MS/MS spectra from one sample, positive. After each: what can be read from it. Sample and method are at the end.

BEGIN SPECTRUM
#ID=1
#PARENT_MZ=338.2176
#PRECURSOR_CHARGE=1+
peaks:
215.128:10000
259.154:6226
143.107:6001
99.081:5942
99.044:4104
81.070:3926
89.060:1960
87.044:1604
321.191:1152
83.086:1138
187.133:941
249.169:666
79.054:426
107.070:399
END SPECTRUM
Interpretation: Ion C15H32NO7+, likely [M+NH4]+ of C15H28O7; structure open. Eluted at 5.8 min.
Fragment ions: 321.191 C15H29O7+ loss of NH3; 259.154 C13H23O5+ loss of C2H9NO2; 249.169 C12H25O5+ loss of C3H7NO2; 187.133 C10H19O3+; 143.107 C8H15O2+; 99.081 C6H11O+; 99.044 C5H7O2+; 89.060 C4H9O2+; 87.044 C4H7O2+; 83.086 C6H11+; 81.070 C6H9+; 79.054 C6H7+

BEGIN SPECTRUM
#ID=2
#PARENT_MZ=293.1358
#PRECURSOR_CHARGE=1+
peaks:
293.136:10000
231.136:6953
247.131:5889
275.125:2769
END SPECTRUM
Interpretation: Tentative composition C14H22NaO5+. This ion alone may not settle the call. Eluted at 5.9 min.
Fragment ions: 293.136 precursor; 275.125 C14H20NaO4+ loss of H2O; 247.131 C13H20NaO3+ loss of CH2O2; 231.136 C13H20NaO2+ loss of CH2O3

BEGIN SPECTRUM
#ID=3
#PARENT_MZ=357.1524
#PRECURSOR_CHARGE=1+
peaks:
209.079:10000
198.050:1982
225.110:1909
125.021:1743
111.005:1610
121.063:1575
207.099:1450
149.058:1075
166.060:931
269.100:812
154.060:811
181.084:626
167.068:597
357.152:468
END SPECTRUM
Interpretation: Candidate ion formulas, none certain: C15H26NaO8+ (score 0.35, explains 100%). Precursor loses C5H8O4 to 225.110. Eluted at 6.1 min.

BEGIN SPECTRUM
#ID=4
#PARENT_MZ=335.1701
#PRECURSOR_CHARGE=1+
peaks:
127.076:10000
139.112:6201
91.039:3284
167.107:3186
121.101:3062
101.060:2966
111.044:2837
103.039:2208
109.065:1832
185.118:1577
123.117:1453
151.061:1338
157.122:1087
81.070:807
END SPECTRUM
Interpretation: Candidate ion formulas, none certain: C15H27O8+ (score 0.86, explains 97%). If right, neutral C15H26O8, [M+H]+. If C15H27O8+: fragment formulas: 185.118 C10H17O3+, 167.107 C10H15O2+, 157.122 C9H17O2+, 151.061 C5H11O5+, 139.112 C9H15O+, 127.076 C7H11O2+, 111.044 C6H7O2+, 109.065 C7H9O+, 103.039 C4H7O3+, 101.060 C5H9O2+, 91.039 C3H7O3+, 81.070 C6H9+. Eluted at 6.1 min.

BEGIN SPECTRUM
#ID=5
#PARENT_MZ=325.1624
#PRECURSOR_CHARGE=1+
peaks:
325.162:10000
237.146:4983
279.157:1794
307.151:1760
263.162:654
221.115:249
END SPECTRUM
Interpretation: Ion C15H26NaO6+, likely [M+Na]+ of C15H26O6; structure open. Eluted at 6.2 min.
Fragment ions: 325.162 precursor; 307.151 C15H24NaO5+ loss of H2O; 279.157 C14H24NaO4+ loss of CH2O2; 263.162 C14H24NaO3+ loss of CH2O3; 237.146 C12H22NaO3+ loss of C3H4O3; 221.115 C11H18NaO3+

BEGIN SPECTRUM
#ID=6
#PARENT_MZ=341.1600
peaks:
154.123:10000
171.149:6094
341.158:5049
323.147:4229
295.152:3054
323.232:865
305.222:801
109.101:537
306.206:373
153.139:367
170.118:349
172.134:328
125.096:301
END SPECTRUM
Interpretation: Candidate ion formulas, none certain: C11H26N4O6P+ (score 0.11, explains 76%). By mass alone: 171.149 C9H19N2O+, 154.123 C9H16NO+, 109.101 C8H13+. Eluted at 6.3 min.

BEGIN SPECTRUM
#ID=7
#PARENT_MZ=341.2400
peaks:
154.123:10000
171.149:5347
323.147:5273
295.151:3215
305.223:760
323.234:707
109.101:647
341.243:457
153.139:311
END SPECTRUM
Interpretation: By mass alone: 171.149 C9H19N2O+, 109.101 C8H13+. Eluted at 6.3 min.

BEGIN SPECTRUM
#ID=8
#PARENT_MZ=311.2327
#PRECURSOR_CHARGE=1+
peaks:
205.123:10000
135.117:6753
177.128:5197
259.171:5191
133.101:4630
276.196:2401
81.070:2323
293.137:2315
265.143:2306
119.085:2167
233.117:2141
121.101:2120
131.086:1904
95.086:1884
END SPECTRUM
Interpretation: Candidate ion formulas, none certain: C17H31N2O3+ (score 0.13, explains 59%). Precursor loses H2O + NH3 to 276.196. By mass alone: 133.101 C10H13+, 119.085 C9H11+, 95.086 C7H11+, 81.070 C6H9+. Eluted at 6.4 min.

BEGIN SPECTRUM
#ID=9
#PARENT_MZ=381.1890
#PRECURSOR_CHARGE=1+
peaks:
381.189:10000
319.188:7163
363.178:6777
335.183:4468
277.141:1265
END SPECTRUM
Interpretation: Ion C18H30NaO7+, likely [M+Na]+ of C18H30O7; structure open. Eluted at 6.4 min.
Candidates for C18H30O7 [M+Na]+, with the chance of each: CC(=CC(=O)O)C1OC1(C)CC(C)CCCCC(O)C(CO)C(=O)O, p=28%; CC(=CC(=O)O)C=C(C)CC(CO)CCCCC(O)C(CO)C(=O)O, p=4%; CJ-13, C=CCCCCCCCCCCC(C(=O)O)C(O)(CC(=O)O)C(=O)O, p=4%; something else, p=64%
Fragment ions: 381.189 precursor; 363.178 C18H28NaO6+ loss of H2O; 335.183 C17H28NaO5+ loss of CH2O2; 319.188 C17H28NaO4+ loss of CH2O3; 277.141 C14H22NaO4+

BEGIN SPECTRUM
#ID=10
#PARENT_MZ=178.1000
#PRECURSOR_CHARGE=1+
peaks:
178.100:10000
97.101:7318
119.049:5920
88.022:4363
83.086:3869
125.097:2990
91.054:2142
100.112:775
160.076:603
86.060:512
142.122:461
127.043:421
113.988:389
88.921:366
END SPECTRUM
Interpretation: Tentatively 8-chlorooctanamide, NC(=O)CCCCCCCCl (C8H16ClNO, [M+H]+). A better scan would help confirm this. Eluted at 6.6 min.
Candidates for C8H16ClNO [M+H]+, with the chance of each: 8-chlorooctanamide, NC(=O)CCCCCCCCl, p=56%; something else, p=44%
Fragment ions: 178.100 precursor; 142.122 C8H16NO+ loss of HCl; 100.112 C6H14N+ loss of C2H3ClO; 97.101 C7H13+ loss of CH4ClNO; 86.060 C4H8NO+ loss of C4H9Cl; 83.086 C6H11+ loss of C2H6ClNO

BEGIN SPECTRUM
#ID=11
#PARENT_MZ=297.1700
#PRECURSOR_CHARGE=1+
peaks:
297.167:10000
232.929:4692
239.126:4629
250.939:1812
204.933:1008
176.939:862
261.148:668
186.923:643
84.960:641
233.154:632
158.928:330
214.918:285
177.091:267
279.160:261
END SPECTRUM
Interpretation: Precursor loses 2 H2O to 261.148, CH2O2 + H2O to 233.154. Eluted at 6.6 min.

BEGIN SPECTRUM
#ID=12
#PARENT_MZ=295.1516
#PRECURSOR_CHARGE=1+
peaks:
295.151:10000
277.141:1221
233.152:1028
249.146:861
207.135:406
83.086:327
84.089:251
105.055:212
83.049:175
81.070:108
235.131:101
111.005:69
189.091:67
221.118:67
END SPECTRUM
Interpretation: Tentative composition C14H24NaO5+. This ion alone may not settle the call. Eluted at 6.7 min.
Fragment ions: 295.151 precursor; 277.141 C14H22NaO4+ loss of H2O; 249.146 C13H22NaO3+ loss of CH2O2; 235.131 C12H20NaO3+ loss of C2H4O2; 233.152 C13H22NaO2+ loss of CH2O3; 221.118 C13H17O3+ loss of CH7NaO2; 207.135 C11H20NaO2+ loss of C3H4O3; 189.091 C12H13O2+; 111.005 C3H4NaO3+; 105.055 C4H9O3+; 83.086 C6H11+; 83.049 C5H7O+; 81.070 C6H9+

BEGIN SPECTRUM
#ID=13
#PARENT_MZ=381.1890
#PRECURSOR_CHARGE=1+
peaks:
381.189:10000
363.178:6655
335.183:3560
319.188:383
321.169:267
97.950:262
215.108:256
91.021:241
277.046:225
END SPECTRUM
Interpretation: Tentative composition C18H30NaO7+. Eluted at 6.8 min.
Fragment ions: 381.189 precursor; 363.178 C18H28NaO6+ loss of H2O; 335.183 C17H28NaO5+ loss of CH2O2; 321.169 C18H25O5+ loss of H5NaO2; 319.188 C17H28NaO4+ loss of CH2O3

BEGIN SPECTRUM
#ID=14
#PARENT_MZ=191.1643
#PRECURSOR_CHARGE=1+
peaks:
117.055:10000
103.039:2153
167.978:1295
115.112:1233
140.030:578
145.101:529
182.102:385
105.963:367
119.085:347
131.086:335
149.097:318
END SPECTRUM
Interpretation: Tentative composition C10H23O3+. This ion alone may not settle the call. Some main peaks are unassigned, so the spectrum may be mixed. Eluted at 6.9 min.

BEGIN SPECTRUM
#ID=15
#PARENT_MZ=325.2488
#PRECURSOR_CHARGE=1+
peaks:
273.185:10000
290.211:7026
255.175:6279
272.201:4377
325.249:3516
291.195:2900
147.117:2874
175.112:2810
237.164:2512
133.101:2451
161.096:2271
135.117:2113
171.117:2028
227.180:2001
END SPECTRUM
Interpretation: Ion C18H33N2O3+, likely [M+H]+ of C18H32N2O3; structure open. A better scan would help confirm this. Eluted at 6.9 min.
Fragment ions: 325.249 precursor; 290.211 C18H28NO2+ loss of H2O + NH3; 272.201 C18H26NO+ loss of 2 H2O + NH3; 227.180 C17H23+ loss of CH10N2O3; 175.112 C12H15O+; 171.117 C13H15+; 161.096 C11H13O+; 147.117 C11H15+; 133.101 C10H13+

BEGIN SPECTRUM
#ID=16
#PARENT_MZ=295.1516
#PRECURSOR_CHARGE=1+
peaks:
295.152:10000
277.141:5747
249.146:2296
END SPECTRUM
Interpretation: Tentative composition C14H24NaO5+. This ion alone may not settle the call. Eluted at 7.0 min.
Fragment ions: 295.152 precursor; 277.141 C14H22NaO4+ loss of H2O; 249.146 C13H22NaO3+ loss of CH2O2

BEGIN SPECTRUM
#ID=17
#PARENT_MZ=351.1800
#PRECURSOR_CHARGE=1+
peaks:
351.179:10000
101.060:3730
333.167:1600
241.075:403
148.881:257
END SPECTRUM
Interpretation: Tentative composition C19H27O6+. This ion alone may not settle the call. Eluted at 7.0 min.
Fragment ions: 351.179 precursor; 101.060 C5H9O2+

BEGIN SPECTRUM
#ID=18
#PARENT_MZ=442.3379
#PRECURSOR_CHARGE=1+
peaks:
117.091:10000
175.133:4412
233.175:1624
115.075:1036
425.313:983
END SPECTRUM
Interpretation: [M+NH4]+ of C21H44O8, probably PPG (7), CC(O)COC(C)COC(C)COC(C)COC(C)COC(C)COC(C)CO. Likely class: Organooxygen compounds. Eluted at 7.1 min.
Candidates for C21H44O8 [M+NH4]+, with the chance of each: PPG (7), CC(O)COC(C)COC(C)COC(C)COC(C)COC(C)COC(C)CO, p=76%; CC(O)COCC(C)OCC(C)OCC(C)OCC(C)OCC(C)OCC(C)O, p=4%; something else, p=20%
Fragment ions: 425.313 C21H45O8+ loss of NH3; 233.175 C12H25O4+; 175.133 C9H19O3+; 117.091 C6H13O2+; 115.075 C6H11O2+

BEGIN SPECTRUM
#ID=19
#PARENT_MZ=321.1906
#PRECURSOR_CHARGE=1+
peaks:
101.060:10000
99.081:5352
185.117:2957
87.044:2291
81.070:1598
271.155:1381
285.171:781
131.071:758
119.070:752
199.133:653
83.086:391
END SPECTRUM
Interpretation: Tentative composition C15H29O7+. This ion alone may not settle the call. Eluted at 7.3 min.
Fragment ions: 285.171 C15H25O5+ loss of 2 H2O; 271.155 C14H23O5+ loss of CH6O2; 199.133 C11H19O3+; 185.117 C10H17O3+; 131.071 C6H11O3+; 119.070 C5H11O3+; 101.060 C5H9O2+; 99.081 C6H11O+; 87.044 C4H7O2+; 81.070 C6H9+

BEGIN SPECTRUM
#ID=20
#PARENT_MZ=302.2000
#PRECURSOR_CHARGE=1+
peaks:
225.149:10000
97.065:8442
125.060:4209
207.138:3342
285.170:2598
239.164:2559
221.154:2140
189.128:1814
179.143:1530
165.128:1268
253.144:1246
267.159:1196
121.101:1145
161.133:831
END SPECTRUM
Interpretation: By mass alone: 165.128 C11H17O+, 97.065 C6H9O+. Eluted at 7.3 min.

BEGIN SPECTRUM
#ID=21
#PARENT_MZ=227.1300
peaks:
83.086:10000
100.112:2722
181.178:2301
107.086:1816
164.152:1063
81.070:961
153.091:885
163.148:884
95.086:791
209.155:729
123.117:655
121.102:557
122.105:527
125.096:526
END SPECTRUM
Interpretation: By mass alone: 163.148 C12H19+, 107.086 C8H11+, 100.112 C6H14N+, 95.086 C7H11+, 83.086 C6H11+, 81.070 C6H9+. Eluted at 7.3 min.

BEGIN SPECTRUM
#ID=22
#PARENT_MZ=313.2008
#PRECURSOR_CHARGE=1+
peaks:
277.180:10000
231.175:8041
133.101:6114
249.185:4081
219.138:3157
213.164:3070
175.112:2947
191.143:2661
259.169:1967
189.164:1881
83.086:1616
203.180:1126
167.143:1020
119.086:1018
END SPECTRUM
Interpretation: Tentative composition C17H29O5+. Eluted at 7.4 min.
Fragment ions: 277.180 C17H25O3+ loss of 2 H2O; 259.169 C17H23O2+ loss of 3 H2O; 249.185 C16H25O2+ loss of CH2O2 + H2O; 231.175 C16H23O+ loss of CH6O4; 219.138 C14H19O2+ loss of C3H10O3; 213.164 C16H21+; 203.180 C15H23+; 191.143 C13H19O+; 189.164 C14H21+; 167.143 C11H19O+; 133.101 C10H13+; 119.086 C9H11+; 83.086 C6H11+

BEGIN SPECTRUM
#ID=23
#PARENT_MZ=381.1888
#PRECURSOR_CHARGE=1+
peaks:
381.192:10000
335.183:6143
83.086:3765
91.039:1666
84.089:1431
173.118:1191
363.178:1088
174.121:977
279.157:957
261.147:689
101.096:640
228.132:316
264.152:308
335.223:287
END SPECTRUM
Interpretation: Candidate ion formulas, none certain: C18H30NaO7+ (score 0.79, explains 73%). If right, neutral C18H30O7, [M+Na]+. If C18H30NaO7+: fragment formulas: 363.178 C18H28NaO6+, 335.183 C17H28NaO5+, 279.157 C14H24NaO4+, 261.147 C14H22NaO3+, 173.118 C9H17O3+, 101.096 C6H13O+, 91.039 C3H7O3+, 83.086 C6H11+. Precursor loses H2O to 363.178, CH2O2 to 335.183. Eluted at 7.5 min.

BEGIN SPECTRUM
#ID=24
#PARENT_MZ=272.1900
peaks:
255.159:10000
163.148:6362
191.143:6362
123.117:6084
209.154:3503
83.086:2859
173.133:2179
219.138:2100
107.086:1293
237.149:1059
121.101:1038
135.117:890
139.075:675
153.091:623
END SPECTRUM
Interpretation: By mass alone: 163.148 C12H19+, 107.086 C8H11+, 83.086 C6H11+. Eluted at 7.5 min.

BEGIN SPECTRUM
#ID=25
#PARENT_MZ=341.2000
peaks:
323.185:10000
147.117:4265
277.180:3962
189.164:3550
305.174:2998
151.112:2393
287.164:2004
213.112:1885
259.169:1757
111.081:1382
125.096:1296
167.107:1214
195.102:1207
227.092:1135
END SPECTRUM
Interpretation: By mass alone: 147.117 C11H15+, 125.096 C8H13O+, 111.081 C7H11O+. Eluted at 7.6 min.

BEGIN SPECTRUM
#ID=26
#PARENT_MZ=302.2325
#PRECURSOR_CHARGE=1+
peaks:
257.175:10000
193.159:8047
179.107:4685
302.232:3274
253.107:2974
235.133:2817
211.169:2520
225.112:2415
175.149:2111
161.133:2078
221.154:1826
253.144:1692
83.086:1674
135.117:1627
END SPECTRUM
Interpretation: Tentative composition C16H32NO4+. This ion alone may not settle the call. Eluted at 7.7 min.
Fragment ions: 302.232 precursor; 257.175 C14H25O4+ loss of C2H7N; 221.154 C14H21O2+ loss of C2H11NO2; 211.169 C13H23O2+ loss of C3H9NO2; 193.159 C13H21O+; 175.149 C13H19+; 161.133 C12H17+; 83.086 C6H11+

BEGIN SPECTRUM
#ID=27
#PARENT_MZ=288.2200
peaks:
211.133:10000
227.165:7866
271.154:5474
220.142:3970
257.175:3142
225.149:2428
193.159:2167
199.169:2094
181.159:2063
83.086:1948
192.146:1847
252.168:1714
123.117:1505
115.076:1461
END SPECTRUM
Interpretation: By mass alone: 83.086 C6H11+. Eluted at 7.7 min.

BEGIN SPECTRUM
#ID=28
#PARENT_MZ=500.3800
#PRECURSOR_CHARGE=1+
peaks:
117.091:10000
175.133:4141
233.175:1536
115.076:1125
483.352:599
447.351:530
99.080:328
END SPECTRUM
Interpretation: [M+NH4]+ of C24H50O9, probably PPG (8), CC(O)COC(C)COC(C)COC(C)COC(C)COC(C)COC(C)COC(C)CO. Likely class: Organooxygen compounds. Eluted at 7.8 min.
Candidates for C24H50O9 [M+NH4]+, with the chance of each: PPG (8), CC(O)COC(C)COC(C)COC(C)COC(C)COC(C)COC(C)COC(C)CO, p=77%; OCCCOCCCOCCCOCCCOCCCOCCCOCCCOCCCO, p=5%; CC(O)COC(C)COC(C)COC(C)COCC(C)OCC(C)OCC(C)OCC(C)O, p=4%; something else, p=14%
Fragment ions: 483.352 C24H51O9+ loss of NH3; 233.175 C12H25O4+; 175.133 C9H19O3+; 117.091 C6H13O2+; 115.076 C6H11O2+

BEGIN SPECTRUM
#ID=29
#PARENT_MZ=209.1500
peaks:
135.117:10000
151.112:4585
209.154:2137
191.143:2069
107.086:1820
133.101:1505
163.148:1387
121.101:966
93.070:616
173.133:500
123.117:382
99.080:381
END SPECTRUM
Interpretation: No confident match or formula. Eluted at 7.8 min.

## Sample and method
Source given for the study: environmental samples
Mass spectrometer: Q Exactive
Extract: solid-phase extraction (PPL)
Setting: coral reef, Moorea
Material: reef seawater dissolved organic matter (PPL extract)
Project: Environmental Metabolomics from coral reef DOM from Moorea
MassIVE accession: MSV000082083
